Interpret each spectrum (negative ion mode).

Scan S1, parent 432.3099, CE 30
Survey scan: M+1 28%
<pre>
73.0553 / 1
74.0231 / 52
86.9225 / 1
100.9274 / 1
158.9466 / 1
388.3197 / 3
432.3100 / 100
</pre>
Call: [M-H]- of C26H43NO4; probably Glycolithocholic acid, CC(CCC(=O)NCC(=O)O)C1CCC2C3CCC4CC(O)CCC4(C)C3CCC12C or a near isomer. Confidence 0.77. Eluted at 2.5 min.
Ranked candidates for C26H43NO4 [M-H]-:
- Glycolithocholic acid, CC(CCC(=O)NCC(=O)O)C1CCC2C3CCC4CC(O)CCC4(C)C3CCC12C (0.49)
- CC(CC(O)C(=O)NCC(=O)O)C1CCC2C3CCC4CCCCC4(C)C3CCC12C (0.04)
- not listed (0.47)
Assigned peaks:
- 74.0231: C2H4NO2-
- 388.3197: C25H42NO2- (loss of CO2)
- 432.3100: C26H42NO4- precursor

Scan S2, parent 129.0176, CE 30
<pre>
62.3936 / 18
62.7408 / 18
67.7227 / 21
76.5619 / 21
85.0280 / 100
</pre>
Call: Tentative composition C5H5O4-. Possibly formed in the source. Confidence 0.69. The spectrum may be mixed. Eluted at 2.6 min.
Assigned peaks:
- 85.0280: C4H5O2- (loss of CO2)

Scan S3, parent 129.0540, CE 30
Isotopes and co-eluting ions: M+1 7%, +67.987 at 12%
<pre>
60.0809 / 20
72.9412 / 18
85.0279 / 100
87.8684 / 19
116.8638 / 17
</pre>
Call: Tentative formulas, best first: C6H9O3- 0.45. Eluted at 2.6 min.

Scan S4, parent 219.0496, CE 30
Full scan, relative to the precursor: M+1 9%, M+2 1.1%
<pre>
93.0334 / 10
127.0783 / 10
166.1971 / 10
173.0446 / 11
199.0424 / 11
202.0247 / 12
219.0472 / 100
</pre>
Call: The ion is C8H11O7-. A better scan would help confirm this. Eluted at 2.6 min.

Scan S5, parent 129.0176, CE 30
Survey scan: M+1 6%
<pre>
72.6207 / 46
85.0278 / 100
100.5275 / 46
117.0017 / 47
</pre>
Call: Tentative composition C5H5O4-. Possibly formed in the source. Much of the strong signal is not assigned to this ion. Eluted at 2.6 min.

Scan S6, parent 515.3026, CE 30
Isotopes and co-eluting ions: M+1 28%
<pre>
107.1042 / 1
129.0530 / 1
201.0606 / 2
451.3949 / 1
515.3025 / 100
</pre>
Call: The ion is C27H47O7S-. A better scan would help confirm this. Eluted at 2.7 min.

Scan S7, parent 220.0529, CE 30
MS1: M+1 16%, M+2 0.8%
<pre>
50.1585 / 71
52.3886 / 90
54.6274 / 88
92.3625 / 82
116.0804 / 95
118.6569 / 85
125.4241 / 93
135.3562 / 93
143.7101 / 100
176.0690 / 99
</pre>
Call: Tentative composition C8H11O7-. The selected precursor is its M+1 isotope peak. Eluted at 2.7 min.

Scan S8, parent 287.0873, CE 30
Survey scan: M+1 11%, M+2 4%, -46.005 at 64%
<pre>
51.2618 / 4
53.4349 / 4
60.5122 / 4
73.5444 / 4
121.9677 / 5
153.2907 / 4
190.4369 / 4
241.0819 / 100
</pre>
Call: Tentative composition C11H15N2O7-. A better scan would help confirm this. Confidence 0.75. Eluted at 2.7 min.
Assigned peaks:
- 241.0819: C10H13N2O5- (loss of CH2O2)

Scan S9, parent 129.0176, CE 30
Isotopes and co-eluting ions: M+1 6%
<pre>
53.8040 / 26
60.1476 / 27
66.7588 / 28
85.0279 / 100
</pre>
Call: The ion is C5H5O4-. Possibly formed in the source. Confidence 0.95. Eluted at 2.7 min.
Assigned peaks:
- 85.0279: C4H5O2- (loss of CO2)

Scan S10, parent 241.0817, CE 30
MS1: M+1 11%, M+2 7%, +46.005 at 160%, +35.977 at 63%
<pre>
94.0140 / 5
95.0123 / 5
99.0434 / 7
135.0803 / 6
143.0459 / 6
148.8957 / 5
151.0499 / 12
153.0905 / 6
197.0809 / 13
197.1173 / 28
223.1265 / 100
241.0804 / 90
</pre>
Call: The ion is C10H13N2O5-. A better scan would help confirm this. Eluted at 2.7 min.

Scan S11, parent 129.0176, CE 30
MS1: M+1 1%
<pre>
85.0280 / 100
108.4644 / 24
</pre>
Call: Tentative composition C5H5O4-. Possibly formed in the source. Confidence 0.81. Eluted at 2.7 min.
Assigned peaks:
- 85.0280: C4H5O2- (loss of CO2)

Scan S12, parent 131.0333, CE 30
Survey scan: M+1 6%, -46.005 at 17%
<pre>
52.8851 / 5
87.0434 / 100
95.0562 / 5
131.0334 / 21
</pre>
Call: The ion is C5H7O4-. A better scan would help confirm this. Confidence 0.93. Eluted at 2.8 min.
Assigned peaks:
- 87.0434: C4H7O2- (loss of CO2)
- 131.0334: C5H7O4- precursor

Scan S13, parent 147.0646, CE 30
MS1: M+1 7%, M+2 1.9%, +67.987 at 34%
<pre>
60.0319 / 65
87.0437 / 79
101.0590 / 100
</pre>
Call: Tentative composition C6H11O4-. Confidence 0.70. Eluted at 2.8 min.
Assigned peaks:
- 87.0437: C4H7O2- (loss of C2H4O2)
- 101.0590: C5H9O2- (loss of CH2O2)

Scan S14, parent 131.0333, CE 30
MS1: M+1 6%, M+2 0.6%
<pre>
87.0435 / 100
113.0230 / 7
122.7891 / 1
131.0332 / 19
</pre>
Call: The ion is C5H7O4-. Confidence 1.00. Eluted at 2.8 min.
Assigned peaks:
- 87.0435: C4H7O2- (loss of CO2)
- 113.0230: C5H5O3- (loss of H2O)
- 131.0332: C5H7O4- precursor

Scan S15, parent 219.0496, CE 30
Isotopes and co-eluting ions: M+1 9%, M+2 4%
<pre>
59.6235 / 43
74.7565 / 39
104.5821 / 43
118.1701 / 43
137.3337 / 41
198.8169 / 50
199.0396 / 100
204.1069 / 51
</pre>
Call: Tentative composition C8H11O7-. A better scan would help confirm this. Much of the strong signal is not assigned to this ion. Eluted at 2.8 min.

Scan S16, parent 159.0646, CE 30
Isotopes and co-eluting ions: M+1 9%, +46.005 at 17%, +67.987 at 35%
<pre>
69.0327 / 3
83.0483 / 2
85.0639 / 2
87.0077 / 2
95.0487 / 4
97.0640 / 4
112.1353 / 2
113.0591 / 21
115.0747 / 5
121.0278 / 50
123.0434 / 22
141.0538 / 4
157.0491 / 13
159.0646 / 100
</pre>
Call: The ion is C7H11O4-. Eluted at 2.8 min.

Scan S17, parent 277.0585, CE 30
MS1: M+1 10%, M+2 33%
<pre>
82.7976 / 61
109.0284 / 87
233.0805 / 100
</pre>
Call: The ion is C10H14ClN2O5-. Another ion of the same compound would help confirm this. Eluted at 2.8 min.

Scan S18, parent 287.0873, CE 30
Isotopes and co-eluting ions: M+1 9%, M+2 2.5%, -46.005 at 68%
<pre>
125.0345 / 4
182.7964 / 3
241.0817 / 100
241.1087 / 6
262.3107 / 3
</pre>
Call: Tentative composition C11H15N2O7-. Confidence 0.52. Eluted at 2.8 min.
Assigned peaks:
- 241.0817: C10H13N2O5- (loss of CH2O2)

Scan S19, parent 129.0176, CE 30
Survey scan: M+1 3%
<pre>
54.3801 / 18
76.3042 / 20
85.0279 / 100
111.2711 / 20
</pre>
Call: Tentative composition C5H5O4-. Possibly formed in the source. Confidence 0.85. Eluted at 2.9 min.
Assigned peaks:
- 85.0279: C4H5O2- (loss of CO2)

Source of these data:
Species: Homo sapiens
MS platform: Thermo Q Exactive Plus Orbitrap
Sample: method: HILIC, negative mode; time: time point 13; material: jejunum lumen supernatant; factor: Time point 13
Project: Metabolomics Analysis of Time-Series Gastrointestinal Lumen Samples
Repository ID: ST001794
